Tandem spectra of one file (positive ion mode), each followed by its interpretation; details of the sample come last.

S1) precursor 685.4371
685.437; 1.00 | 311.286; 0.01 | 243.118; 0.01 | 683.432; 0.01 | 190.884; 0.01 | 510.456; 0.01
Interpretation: Tentative composition C37H67O7P2+. This scan alone may not settle the call. Confidence 0.87. tR 7.4 min.
Fragment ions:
  243.118 C19H15+

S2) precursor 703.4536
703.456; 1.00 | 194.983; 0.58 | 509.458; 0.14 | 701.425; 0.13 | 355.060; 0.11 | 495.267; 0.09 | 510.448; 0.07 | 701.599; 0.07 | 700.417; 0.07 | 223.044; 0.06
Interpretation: Tentative composition C35H69NaO10P+. Another ion of the same compound would help confirm this. tR 7.5 min.

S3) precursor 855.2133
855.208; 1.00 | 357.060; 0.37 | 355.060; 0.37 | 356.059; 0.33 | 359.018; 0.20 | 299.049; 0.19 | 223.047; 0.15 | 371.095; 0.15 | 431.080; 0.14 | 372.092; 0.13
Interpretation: Tentative composition C42H40NaO18+. This scan alone may not settle the call. Confidence 0.78. tR 7.6 min.
Fragment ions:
  357.060 C18H13O8+
  371.095 C14H20NaO10+
  431.080 C15H20NaO13+
  855.208 C42H40NaO18+ (precursor)

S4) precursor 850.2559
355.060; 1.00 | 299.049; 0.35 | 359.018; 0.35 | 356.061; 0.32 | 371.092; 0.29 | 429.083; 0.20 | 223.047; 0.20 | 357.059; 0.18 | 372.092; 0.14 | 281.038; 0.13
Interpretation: Tentative composition C42H44NO18+. Another ion of the same compound would help confirm this. Confidence 0.78. tR 7.7 min.
Fragment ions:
  223.047 C10H9NO5+•
  371.092 C23H15O5+
  372.092 C15H18NO10+
  429.083 C24H15NO7+•

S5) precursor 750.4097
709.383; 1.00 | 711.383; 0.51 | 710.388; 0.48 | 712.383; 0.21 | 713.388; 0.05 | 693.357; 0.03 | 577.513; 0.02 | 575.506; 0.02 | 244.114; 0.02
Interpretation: Candidate ion formulas, none certain: C34H67NNaO11P2+ (72% of fragment height). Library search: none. tR 7.7 min.

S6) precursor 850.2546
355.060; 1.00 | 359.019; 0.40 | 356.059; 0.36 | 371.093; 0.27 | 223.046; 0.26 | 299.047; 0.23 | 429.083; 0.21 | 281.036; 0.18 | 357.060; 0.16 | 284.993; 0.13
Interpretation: Tentative composition C42H44NO18+. Another ion of the same compound would help confirm this. Confidence 0.75. tR 7.7 min.
Fragment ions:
  281.036 C5H13O13+
  284.993 C3H9O15+
  356.059 C11H16O13+•
  429.083 C24H15NO7+•

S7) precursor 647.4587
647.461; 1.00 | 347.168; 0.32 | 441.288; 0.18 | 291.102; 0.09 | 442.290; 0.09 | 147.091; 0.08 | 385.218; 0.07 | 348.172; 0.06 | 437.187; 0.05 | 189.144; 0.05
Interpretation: Tentative composition C42H64O3P+. This scan alone may not settle the call. tR 7.7 min.

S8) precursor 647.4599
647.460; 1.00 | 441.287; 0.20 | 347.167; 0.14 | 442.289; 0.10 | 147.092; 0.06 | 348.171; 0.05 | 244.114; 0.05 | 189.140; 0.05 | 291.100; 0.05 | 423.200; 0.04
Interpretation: Composition C42H64O3P+; not identified further. This scan alone may not settle the call. tR 7.8 min.

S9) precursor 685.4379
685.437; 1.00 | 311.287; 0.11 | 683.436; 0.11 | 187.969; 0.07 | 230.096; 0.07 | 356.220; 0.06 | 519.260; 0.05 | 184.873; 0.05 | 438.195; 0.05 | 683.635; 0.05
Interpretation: Composition C42H63NaO4P+; not identified further. Another ion of the same compound would help confirm this. tR 8.0 min.

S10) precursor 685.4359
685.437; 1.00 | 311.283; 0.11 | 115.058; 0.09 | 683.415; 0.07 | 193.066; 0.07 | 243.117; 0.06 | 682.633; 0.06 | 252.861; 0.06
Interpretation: Composition C42H63NaO4P+; not identified further. Another ion of the same compound would help confirm this. tR 8.0 min.

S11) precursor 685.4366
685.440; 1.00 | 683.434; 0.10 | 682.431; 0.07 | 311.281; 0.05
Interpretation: Composition C42H63NaO4P+; not identified further. Another ion of the same compound would help confirm this. tR 8.0 min.

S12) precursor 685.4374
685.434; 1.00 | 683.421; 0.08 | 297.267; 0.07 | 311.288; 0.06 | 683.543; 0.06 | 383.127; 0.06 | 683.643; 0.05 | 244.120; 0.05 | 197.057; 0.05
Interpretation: Composition C42H63NaO4P+; not identified further. Another ion of the same compound would help confirm this. tR 8.1 min.

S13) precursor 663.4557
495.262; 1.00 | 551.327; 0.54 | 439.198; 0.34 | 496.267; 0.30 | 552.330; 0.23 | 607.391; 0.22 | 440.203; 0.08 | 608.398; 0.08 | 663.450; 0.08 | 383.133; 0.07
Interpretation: Composition C42H64O4P+; not identified further. This scan alone may not settle the call. tR 8.3 min.

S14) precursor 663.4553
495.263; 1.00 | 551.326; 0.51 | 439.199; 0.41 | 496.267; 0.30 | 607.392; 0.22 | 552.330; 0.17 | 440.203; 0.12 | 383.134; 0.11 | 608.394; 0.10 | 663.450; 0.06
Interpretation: Composition C42H64O4P+; not identified further. This scan alone may not settle the call. tR 8.4 min.

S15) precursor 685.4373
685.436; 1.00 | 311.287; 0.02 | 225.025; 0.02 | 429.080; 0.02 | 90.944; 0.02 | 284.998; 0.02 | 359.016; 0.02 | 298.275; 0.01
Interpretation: Composition C42H63NaO4P+; not identified further. Another ion of the same compound would help confirm this. tR 8.9 min.

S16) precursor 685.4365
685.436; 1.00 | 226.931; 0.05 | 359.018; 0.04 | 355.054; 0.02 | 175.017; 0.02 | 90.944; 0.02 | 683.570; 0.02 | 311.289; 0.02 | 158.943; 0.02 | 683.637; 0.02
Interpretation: Composition C42H63NaO4P+; not identified further. Another ion of the same compound would help confirm this. tR 8.9 min.

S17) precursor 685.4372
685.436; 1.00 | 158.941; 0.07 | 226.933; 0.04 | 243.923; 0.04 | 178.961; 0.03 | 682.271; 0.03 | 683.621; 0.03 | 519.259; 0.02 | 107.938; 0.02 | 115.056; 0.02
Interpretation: Tentative composition C42H63NaO4P+. Another ion of the same compound would help confirm this. tR 9.0 min.

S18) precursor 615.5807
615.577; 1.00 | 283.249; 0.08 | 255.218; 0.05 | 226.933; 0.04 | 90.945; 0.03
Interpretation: Tentative composition C38H76N2NaO2+. This scan alone may not settle the call. tR 9.0 min.

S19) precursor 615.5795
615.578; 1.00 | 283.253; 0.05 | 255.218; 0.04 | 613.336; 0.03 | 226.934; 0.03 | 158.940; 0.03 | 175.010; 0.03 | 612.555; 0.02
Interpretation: Reads as inorganic or metal-containing ion. This scan alone may not settle the call. Confidence 0.78. tR 9.0 min.

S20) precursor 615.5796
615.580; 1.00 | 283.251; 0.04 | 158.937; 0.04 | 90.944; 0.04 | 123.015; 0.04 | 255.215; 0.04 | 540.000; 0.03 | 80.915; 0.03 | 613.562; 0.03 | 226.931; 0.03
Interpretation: Reads as inorganic or metal-containing ion. This scan alone may not settle the call. Confidence 0.78. tR 9.0 min.

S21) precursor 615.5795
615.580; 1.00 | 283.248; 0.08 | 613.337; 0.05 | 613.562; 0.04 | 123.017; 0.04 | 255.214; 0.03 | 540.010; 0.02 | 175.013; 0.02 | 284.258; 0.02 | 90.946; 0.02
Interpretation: Reads as inorganic or metal-containing ion. This scan alone may not settle the call. Confidence 0.78. tR 9.1 min.

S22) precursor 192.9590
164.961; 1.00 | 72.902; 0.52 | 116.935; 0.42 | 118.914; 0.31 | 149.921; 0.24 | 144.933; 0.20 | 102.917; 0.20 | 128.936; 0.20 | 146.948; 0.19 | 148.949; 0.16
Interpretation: Reads as inorganic or metal-containing ion. Confidence 0.80. tR 9.4 min.

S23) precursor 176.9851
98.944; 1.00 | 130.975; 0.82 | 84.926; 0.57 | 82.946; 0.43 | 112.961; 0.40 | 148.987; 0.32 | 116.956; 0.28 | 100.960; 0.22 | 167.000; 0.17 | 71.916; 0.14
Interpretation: Reads as inorganic or metal-containing ion. Confidence 0.80. tR 9.5 min.

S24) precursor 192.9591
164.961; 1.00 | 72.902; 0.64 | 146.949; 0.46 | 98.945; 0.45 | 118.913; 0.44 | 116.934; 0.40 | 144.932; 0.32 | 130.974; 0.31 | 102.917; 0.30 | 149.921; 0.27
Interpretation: Reads as inorganic or metal-containing ion. Confidence 0.80. tR 9.5 min.

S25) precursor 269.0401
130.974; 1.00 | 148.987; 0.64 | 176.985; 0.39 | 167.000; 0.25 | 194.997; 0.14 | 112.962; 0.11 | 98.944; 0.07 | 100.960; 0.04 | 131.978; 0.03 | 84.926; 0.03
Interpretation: Reads as inorganic or metal-containing ion. Confidence 0.80. tR 9.5 min.

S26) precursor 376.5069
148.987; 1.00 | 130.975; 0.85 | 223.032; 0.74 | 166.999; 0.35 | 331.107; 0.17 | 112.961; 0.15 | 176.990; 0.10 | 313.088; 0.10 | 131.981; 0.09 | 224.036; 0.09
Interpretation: Reads as inorganic or metal-containing ion. This scan alone may not settle the call. Confidence 0.78. tR 9.5 min.

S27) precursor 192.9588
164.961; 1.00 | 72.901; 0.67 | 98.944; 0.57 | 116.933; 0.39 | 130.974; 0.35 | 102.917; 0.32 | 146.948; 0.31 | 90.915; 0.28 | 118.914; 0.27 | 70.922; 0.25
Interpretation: Reads as inorganic or metal-containing ion. Confidence 0.80. tR 9.5 min.

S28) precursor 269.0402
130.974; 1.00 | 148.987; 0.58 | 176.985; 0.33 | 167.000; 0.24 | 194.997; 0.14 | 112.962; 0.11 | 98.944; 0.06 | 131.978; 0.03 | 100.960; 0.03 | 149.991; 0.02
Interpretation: Reads as inorganic or metal-containing ion. Confidence 0.80. tR 9.5 min.

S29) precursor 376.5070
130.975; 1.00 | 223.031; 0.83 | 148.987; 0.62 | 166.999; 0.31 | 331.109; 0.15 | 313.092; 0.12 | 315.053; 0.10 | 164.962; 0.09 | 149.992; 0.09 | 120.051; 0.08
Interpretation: Reads as inorganic or metal-containing ion. This scan alone may not settle the call. Confidence 0.78. tR 9.5 min.

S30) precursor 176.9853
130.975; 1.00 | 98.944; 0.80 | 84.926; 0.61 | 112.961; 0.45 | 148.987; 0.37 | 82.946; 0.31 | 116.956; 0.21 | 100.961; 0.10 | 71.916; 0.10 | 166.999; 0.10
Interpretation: Reads as inorganic or metal-containing ion. Confidence 0.80. tR 9.5 min.

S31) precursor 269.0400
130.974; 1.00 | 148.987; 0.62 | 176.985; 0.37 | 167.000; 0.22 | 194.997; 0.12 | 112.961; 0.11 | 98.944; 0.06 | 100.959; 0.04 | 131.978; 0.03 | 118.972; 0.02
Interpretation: Reads as inorganic or metal-containing ion. Confidence 0.80. tR 9.5 min.

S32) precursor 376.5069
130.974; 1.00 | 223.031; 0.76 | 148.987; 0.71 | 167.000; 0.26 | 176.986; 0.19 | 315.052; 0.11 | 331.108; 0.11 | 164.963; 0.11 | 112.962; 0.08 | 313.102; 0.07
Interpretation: Reads as inorganic or metal-containing ion. This scan alone may not settle the call. Confidence 0.78. tR 9.6 min.

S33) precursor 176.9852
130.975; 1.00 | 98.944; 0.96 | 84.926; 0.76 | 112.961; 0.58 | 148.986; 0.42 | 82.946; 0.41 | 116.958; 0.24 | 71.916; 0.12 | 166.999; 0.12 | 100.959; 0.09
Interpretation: Reads as inorganic or metal-containing ion. Confidence 0.80. tR 9.6 min.

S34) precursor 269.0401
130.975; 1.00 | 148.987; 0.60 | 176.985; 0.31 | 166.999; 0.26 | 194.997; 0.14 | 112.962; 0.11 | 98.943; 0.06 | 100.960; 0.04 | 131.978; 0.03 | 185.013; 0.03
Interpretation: Reads as inorganic or metal-containing ion. Confidence 0.80. tR 9.6 min.

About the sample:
Study organism: Skin microbe isolates
Acquired on: impact HD
Preparation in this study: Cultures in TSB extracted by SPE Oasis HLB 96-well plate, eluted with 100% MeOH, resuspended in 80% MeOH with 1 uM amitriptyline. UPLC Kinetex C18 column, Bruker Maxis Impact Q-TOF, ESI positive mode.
This injection: setting: human skin isolate; extract: SPE HLB, 100% MeOH elution; material: culture extract of skin isolate; medium: TSB
Study: Human Skin Microbiome Isolates
Accession: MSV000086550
